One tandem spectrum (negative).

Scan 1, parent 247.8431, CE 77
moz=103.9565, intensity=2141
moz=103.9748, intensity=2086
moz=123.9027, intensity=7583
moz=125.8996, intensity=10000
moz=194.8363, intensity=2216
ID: Likely inorganic or metal-containing ion. A better scan would help confirm this. Confidence 0.78. Eluted at 6.6 min.

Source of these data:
MS platform: Thermo Orbitrap Exploris 240
Sample: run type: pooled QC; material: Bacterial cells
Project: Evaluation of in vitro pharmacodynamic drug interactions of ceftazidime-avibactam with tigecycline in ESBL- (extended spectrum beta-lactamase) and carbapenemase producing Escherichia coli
